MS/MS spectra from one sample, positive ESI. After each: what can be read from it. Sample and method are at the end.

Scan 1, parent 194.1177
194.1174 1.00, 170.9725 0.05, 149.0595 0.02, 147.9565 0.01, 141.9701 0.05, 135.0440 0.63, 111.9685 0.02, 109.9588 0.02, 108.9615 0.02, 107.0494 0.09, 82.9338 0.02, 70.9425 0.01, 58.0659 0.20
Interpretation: Tentatively (4-carboxyphenyl)methyl-trimethylazanium, C[N+](C)(C)Cc1ccc(C(=O)O)cc1 (C11H16NO2, [M]+). It comes off at 410 s.
Chance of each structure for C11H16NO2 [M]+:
  (4-carboxyphenyl)methyl-trimethylazanium, C[N+](C)(C)Cc1ccc(C(=O)O)cc1 (0.56)
  (3-carboxyphenyl)methyl-trimethylazanium, C[N+](C)(C)Cc1cccc(C(=O)O)c1 (0.06)
  not listed (0.38)
Fragment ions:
  m/z 194.1174 precursor
  m/z 135.0440 C8H7O2+ (C3H9N lost)
  m/z 107.0494 C7H7O+ (C4H9NO lost)
  m/z 58.0659 C3H8N+ (C8H8O2 lost)

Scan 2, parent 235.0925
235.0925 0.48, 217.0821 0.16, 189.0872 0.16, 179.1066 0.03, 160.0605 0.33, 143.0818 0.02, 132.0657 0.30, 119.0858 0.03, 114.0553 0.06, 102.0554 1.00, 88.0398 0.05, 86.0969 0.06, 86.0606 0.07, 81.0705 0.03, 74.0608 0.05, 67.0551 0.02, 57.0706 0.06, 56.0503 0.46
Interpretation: [M+H]+ of C8H14N2O6, probably Ethylenediaminetriacetic acid, O=C(O)CNCCN(CC(=O)O)CC(=O)O. It comes off at 411 s.
Chance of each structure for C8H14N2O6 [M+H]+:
  Ethylenediaminetriacetic acid, O=C(O)CNCCN(CC(=O)O)CC(=O)O (0.70)
  not listed (0.30)
Fragment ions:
  m/z 235.0925 precursor
  m/z 217.0821 C8H13N2O5+ (H2O lost)
  m/z 189.0872 C7H13N2O4+ (CH2O2 lost)
  m/z 160.0605 C6H10NO4+ (C2H5NO2 lost)
  m/z 132.0657 C5H10NO3+ (C3H5NO3 lost)
  m/z 114.0553 C5H8NO2+ (C3H7NO4 lost)
  m/z 102.0554 C4H8NO2+ (C4H7NO4 lost)
  m/z 88.0398 C3H6NO2+ (C5H9NO4 lost)
  m/z 86.0969 C5H12N+ (C3H3NO6 lost)
  m/z 86.0606 C4H8NO+ (C4H7NO5 lost)
  m/z 74.0608 C3H8NO+ (C5H7NO5 lost)
  m/z 57.0706 C4H9+ (C4H6N2O6 lost)
  m/z 56.0503 C3H6N+ (C5H9NO6 lost)

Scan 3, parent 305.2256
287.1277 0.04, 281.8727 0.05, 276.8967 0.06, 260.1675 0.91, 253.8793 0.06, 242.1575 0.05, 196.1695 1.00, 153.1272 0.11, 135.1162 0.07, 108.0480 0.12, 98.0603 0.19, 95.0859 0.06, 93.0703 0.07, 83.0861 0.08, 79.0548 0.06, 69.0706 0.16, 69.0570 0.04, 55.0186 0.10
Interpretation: Small ions: 98.0603 C5H8NO+, 95.0859 C7H11+, 93.0703 C7H9+, 83.0861 C6H11+, 79.0548 C6H7+, 69.0706 C5H9+. Formula: undetermined. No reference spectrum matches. It comes off at 412 s.

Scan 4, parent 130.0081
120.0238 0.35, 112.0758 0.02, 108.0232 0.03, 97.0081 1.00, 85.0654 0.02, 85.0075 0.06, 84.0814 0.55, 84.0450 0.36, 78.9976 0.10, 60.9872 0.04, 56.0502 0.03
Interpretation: Likely aluminium adduct ion: AlC3H5NO3+. It comes off at 414 s.

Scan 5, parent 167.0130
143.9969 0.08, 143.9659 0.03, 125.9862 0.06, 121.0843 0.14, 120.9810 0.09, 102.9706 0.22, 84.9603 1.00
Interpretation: Reads as inorganic or metal-containing ion. It comes off at 416 s.

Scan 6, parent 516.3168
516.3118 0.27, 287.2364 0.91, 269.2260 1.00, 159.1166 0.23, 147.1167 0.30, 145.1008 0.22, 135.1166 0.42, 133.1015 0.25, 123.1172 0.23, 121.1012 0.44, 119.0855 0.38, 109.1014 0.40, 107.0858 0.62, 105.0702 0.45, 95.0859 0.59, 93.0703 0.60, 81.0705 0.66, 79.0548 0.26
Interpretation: Likely formula C26H42O9 ([M+NH4]+, ion C26H46NO9+). It comes off at 416 s.
Fragment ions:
  m/z 159.1166 C12H15+
  m/z 147.1167 C11H15+
  m/z 145.1008 C11H13+
  m/z 135.1166 C10H15+
  m/z 133.1015 C10H13+
  m/z 123.1172 C9H15+
  m/z 121.1012 C9H13+
  m/z 119.0855 C9H11+
  m/z 109.1014 C8H13+
  m/z 107.0858 C8H11+
  m/z 105.0702 C8H9+
  m/z 95.0859 C7H11+
  m/z 93.0703 C7H9+
  m/z 81.0705 C6H9+
  m/z 79.0548 C6H7+

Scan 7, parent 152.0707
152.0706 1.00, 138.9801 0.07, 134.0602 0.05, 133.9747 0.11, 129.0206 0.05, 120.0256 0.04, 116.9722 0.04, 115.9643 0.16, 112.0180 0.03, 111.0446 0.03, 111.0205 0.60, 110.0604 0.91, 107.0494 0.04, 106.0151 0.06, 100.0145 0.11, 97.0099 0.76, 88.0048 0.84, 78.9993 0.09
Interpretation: C8H9NO2, seen as [M+H]+; assigned to Acetaminophen, CC(=O)Nc1ccc(O)cc1. Some main peaks are unassigned, so the spectrum may be mixed. It comes off at 416 s.

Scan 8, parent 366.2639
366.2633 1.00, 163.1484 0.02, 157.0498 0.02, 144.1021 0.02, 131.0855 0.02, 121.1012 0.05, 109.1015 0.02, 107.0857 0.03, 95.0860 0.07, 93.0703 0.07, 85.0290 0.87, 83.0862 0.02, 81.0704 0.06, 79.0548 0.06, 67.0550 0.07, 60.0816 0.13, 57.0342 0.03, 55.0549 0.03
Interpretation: Tentatively the lipid CAR 14:3 (C21H35NO4, [M+H]+). It comes off at 416 s.
Fragment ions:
  m/z 366.2633 precursor
  m/z 121.1012 C9H13+
  m/z 95.0860 C7H11+
  m/z 93.0703 C7H9+
  m/z 85.0290 C4H5O2+
  m/z 81.0704 C6H9+
  m/z 79.0548 C6H7+
  m/z 67.0550 C5H7+
  m/z 60.0816 C3H10N+

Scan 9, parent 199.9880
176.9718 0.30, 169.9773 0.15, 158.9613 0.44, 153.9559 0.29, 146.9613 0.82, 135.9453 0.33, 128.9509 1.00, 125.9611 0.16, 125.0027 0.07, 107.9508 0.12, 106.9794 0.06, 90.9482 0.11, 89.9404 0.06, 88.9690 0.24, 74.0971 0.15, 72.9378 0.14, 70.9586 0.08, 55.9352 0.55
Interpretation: Reads as inorganic or metal-containing ion. It comes off at 417 s.

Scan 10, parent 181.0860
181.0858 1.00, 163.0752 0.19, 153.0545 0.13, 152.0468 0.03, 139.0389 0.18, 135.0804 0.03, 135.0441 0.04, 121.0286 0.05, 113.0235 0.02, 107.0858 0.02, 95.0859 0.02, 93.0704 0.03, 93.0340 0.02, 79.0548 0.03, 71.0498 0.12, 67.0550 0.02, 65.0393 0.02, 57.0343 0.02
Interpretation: Likely formula C10H12O3 ([M+H]+, ion C10H13O3+). It comes off at 417 s.
Chance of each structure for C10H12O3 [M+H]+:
  1-(2,4-Dihydroxyphenyl)-1-butanone, CCCC(=O)c1ccc(O)cc1O (0.07)
  4-hydroxy-6-[(E)-pent-1-enyl]pyran-2-one, CCCC=Cc1cc(O)cc(=O)o1 (0.05)
  not listed (0.88)
Fragment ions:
  m/z 181.0858 precursor
  m/z 163.0752 C10H11O2+ (H2O lost)
  m/z 153.0545 C8H9O3+ (C2H4 lost)
  m/z 152.0468 C8H8O3+•
  m/z 139.0389 C7H7O3+ (C3H6 lost)
  m/z 135.0804 C9H11O+ (CH2O2 lost)
  m/z 135.0441 C8H7O2+ (C2H6O lost)
  m/z 121.0286 C7H5O2+ (C3H8O lost)
  m/z 113.0235 C5H5O3+ (C5H8 lost)
  m/z 107.0858 C8H11+ (C2H2O3 lost)
  m/z 95.0859 C7H11+ (C3H2O3 lost)
  m/z 93.0704 C7H9+ (C3H4O3 lost)
  m/z 93.0340 C6H5O+ (C4H8O2 lost)
  m/z 79.0548 C6H7+ (C4H6O3 lost)
  m/z 71.0498 C4H7O+ (C6H6O2 lost)
  m/z 67.0550 C5H7+ (C5H6O3 lost)
  m/z 65.0393 C5H5+ (C5H8O3 lost)
  m/z 57.0343 C3H5O+ (C7H8O2 lost)

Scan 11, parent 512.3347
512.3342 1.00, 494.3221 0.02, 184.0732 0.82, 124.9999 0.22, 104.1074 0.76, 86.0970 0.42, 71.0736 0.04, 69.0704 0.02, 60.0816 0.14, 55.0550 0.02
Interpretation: Tentatively the lipid LPC 16:0;O (C24H50NO8P, [M+H]+). It comes off at 418 s.
Fragment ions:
  m/z 512.3342 precursor
  m/z 184.0732 C5H15NO4P+
  m/z 124.9999 C2H6O4P+
  m/z 104.1074 C5H14NO+
  m/z 86.0970 C5H12N+
  m/z 60.0816 C3H10N+

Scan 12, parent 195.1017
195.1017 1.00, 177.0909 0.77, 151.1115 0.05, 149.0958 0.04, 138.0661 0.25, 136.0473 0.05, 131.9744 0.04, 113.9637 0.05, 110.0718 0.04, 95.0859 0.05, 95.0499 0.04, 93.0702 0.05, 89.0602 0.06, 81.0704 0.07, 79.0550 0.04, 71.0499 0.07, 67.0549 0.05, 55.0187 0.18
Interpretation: Likely formula C11H14O3 ([M+H]+, ion C11H15O3+). It comes off at 419 s.
Fragment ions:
  m/z 195.1017 precursor
  m/z 177.0909 C11H13O2+ (H2O lost)
  m/z 151.1115 C10H15O+ (CO2 lost)
  m/z 149.0958 C10H13O+ (CH2O2 lost)
  m/z 95.0859 C7H11+ (C4H4O3 lost)
  m/z 95.0499 C6H7O+ (C5H8O2 lost)
  m/z 93.0702 C7H9+ (C4H6O3 lost)
  m/z 81.0704 C6H9+ (C5H6O3 lost)
  m/z 79.0550 C6H7+ (C5H8O3 lost)
  m/z 71.0499 C4H7O+ (C7H8O2 lost)
  m/z 67.0549 C5H7+ (C6H8O3 lost)
  m/z 55.0187 C3H3O+ (C8H12O2 lost)

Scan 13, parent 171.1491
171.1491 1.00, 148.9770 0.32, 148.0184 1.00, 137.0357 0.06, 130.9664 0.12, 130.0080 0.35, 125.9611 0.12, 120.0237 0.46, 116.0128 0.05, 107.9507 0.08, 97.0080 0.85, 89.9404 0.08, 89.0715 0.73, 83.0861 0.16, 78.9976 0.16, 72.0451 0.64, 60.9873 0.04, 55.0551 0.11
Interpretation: Likely formula C9H18N2O ([M+H]+, ion C9H19N2O+). Some main peaks are unassigned, so the spectrum may be mixed. It comes off at 421 s.

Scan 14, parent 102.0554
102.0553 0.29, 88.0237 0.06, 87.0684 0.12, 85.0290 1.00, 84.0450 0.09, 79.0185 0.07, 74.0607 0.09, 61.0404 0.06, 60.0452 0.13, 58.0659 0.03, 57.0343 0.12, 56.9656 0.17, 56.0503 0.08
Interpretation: Likely formula C4H7NO2 ([M+H]+, ion C4H8NO2+). It comes off at 422 s.
Chance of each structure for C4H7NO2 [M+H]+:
  Acetoacetamide, CC(=O)CC(N)=O (0.27)
  not listed (0.73)
Fragment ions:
  m/z 102.0553 precursor
  m/z 85.0290 C4H5O2+ (NH3 lost)
  m/z 84.0450 C4H6NO+ (H2O lost)
  m/z 74.0607 C3H8NO+ (CO lost)
  m/z 60.0452 C2H6NO+ (C2H2O lost)
  m/z 57.0343 C3H5O+ (CH3NO lost)
  m/z 56.0503 C3H6N+ (CH2O2 lost)

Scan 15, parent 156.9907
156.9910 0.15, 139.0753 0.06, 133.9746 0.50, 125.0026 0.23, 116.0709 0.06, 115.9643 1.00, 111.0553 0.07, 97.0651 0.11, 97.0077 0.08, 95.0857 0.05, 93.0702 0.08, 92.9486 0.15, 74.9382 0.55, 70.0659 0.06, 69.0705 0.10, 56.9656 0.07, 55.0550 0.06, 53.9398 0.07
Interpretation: Reads as inorganic or metal-containing ion. A better scan would help confirm this. It comes off at 426 s.

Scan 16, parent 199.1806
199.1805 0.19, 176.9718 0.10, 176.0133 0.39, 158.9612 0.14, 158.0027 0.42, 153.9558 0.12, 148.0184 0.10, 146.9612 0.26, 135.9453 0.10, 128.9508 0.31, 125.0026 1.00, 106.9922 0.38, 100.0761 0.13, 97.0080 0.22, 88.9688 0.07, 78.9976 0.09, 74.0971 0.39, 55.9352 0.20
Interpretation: Tentative composition C11H23N2O+. The call may need more than this one scan. Some main peaks are unassigned, so the spectrum may be mixed. It comes off at 427 s.

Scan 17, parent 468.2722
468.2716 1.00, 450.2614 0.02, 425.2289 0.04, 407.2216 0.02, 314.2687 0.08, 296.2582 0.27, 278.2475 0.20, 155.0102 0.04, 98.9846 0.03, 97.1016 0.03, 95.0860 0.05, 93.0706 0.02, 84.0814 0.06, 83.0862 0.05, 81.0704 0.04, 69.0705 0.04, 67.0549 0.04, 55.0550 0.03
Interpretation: Small ions: 97.1016 C7H13+, 95.0860 C7H11+, 93.0706 C7H9+, 84.0814 C5H10N+, 83.0862 C6H11+, 81.0704 C6H9+, 69.0705 C5H9+, 67.0549 C5H7+. Often a marker: 84.0814 (lysine or pipecolate immonium); isomers are possible. Formula: undetermined. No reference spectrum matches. It comes off at 428 s.

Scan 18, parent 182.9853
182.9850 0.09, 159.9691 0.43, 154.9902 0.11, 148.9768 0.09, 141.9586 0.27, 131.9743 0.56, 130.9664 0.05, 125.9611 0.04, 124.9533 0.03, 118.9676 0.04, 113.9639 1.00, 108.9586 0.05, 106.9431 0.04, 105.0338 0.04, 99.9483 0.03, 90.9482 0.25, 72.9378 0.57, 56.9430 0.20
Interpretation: Reads as inorganic or metal-containing ion. It comes off at 430 s.

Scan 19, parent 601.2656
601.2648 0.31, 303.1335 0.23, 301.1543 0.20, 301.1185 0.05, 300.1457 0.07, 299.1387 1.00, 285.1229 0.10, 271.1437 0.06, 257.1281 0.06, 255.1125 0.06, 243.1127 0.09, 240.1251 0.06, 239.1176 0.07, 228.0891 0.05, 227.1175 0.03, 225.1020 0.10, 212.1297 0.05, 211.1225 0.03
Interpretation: Ion formula C33H37N4O7+; adduct and structure open. It comes off at 431 s.

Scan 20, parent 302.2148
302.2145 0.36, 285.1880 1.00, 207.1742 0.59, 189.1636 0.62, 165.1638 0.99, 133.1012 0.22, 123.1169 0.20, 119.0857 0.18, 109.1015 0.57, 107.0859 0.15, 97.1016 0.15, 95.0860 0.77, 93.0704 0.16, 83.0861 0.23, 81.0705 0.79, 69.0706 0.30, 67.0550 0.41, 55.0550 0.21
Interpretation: Tentative composition C16H32NO2S+. It comes off at 433 s.
Fragment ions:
  m/z 302.2145 precursor
  m/z 207.1742 C14H23O+ (C2H9NOS lost)
  m/z 189.1636 C14H21+ (C2H11NO2S lost)
  m/z 165.1638 C12H21+ (C4H11NO2S lost)
  m/z 133.1012 C10H13+ (C6H19NO2S lost)
  m/z 123.1169 C9H15+ (C7H17NO2S lost)
  m/z 119.0857 C9H11+ (C7H21NO2S lost)
  m/z 109.1015 C8H13+ (C8H19NO2S lost)
  m/z 107.0859 C8H11+ (C8H21NO2S lost)
  m/z 97.1016 C7H13+
  m/z 95.0860 C7H11+
  m/z 93.0704 C7H9+
  m/z 83.0861 C6H11+
  m/z 81.0705 C6H9+
  m/z 69.0706 C5H9+
  m/z 67.0550 C5H7+
  m/z 55.0550 C4H7+

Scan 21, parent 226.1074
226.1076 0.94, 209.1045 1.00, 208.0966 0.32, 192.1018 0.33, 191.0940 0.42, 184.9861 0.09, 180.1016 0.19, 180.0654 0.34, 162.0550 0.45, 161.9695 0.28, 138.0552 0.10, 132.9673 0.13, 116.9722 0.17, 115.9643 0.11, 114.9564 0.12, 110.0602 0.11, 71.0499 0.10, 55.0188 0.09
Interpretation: Likely formula C11H15NO4 ([M+H]+, ion C11H16NO4+). It comes off at 433 s.
Chance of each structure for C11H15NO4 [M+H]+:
  1,2-dimethoxy-4-nitro-5-propylbenzene, CCCc1cc(OC)c(OC)cc1[N+](=O)[O-] (0.11)
  not listed (0.89)
Fragment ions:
  m/z 226.1076 precursor
  m/z 209.1045 C11H15NO3+•
  m/z 191.0940 C11H13NO2+•
  m/z 180.1016 C10H14NO2+ (CH2O2 lost)
  m/z 180.0654 C9H10NO3+ (C2H6O lost)
  m/z 162.0550 C9H8NO2+ (C2H8O2 lost)
  m/z 138.0552 C7H8NO2+ (C4H8O2 lost)
  m/z 110.0602 C6H8NO+ (C5H8O3 lost)
  m/z 71.0499 C4H7O+ (C7H9NO3 lost)
  m/z 55.0188 C3H3O+ (C8H13NO3 lost)

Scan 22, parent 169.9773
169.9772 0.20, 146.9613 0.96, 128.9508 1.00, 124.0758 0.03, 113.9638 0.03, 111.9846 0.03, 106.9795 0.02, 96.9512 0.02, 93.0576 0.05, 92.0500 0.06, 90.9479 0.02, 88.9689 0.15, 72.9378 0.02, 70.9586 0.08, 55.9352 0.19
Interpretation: Reads as inorganic or metal-containing ion. It comes off at 435 s.

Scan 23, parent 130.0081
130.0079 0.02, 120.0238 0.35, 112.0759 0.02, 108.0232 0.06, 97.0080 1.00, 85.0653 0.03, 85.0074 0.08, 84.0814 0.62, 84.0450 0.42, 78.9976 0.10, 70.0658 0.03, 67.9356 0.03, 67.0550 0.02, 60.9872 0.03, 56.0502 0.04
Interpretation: Likely aluminium adduct ion: AlC3H5NO3+. It comes off at 435 s.

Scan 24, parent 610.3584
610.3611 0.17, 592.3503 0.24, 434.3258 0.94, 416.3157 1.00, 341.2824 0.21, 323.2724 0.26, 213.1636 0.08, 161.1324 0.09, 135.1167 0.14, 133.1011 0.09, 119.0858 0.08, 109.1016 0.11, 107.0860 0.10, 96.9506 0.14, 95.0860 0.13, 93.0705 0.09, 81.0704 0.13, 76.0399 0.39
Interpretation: Tentatively CC(CCC(=O)NCC(=O)O)C1CCC2C3CCC4CC(OC5OC(C(=O)O)C(O)C(O)C5O)CCC4(C)C3CCC12C or a related isomer (C32H51NO10, [M+H]+). Likely class: Steroids and steroid derivatives. It comes off at 438 s.
Chance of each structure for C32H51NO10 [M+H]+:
  CC(CCC(=O)NCC(=O)O)C1CCC2C3CCC4CC(OC5OC(C(=O)O)C(O)C(O)C5O)CCC4(C)C3CCC12C (0.26)
  CC(CCC(=O)NCC(=O)O)C1CCC2C3CCC4CC(OC(=O)C(O)C(O)C(O)C(O)C=O)CCC4(C)C3CCC12C (in silico) (0.04)
  not listed (0.70)
Fragment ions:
  m/z 610.3611 precursor
  m/z 592.3503 C32H50NO9+ (H2O lost)
  m/z 213.1636 C16H21+
  m/z 161.1324 C12H17+
  m/z 135.1167 C10H15+
  m/z 133.1011 C10H13+
  m/z 119.0858 C9H11+
  m/z 109.1016 C8H13+
  m/z 107.0860 C8H11+
  m/z 95.0860 C7H11+
  m/z 93.0705 C7H9+
  m/z 81.0704 C6H9+
  m/z 76.0399 C2H6NO2+

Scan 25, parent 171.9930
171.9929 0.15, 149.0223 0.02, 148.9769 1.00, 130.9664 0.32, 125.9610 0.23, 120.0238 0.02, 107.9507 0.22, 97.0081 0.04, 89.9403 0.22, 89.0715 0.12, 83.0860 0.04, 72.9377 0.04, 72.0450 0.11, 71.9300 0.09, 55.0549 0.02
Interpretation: Reads as inorganic or metal-containing ion. It comes off at 440 s.

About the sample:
Species: Homo sapiens
Study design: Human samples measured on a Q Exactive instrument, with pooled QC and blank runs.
This injection: method: Q Exactive
Study: data grenoble-08-06-2020-blabla
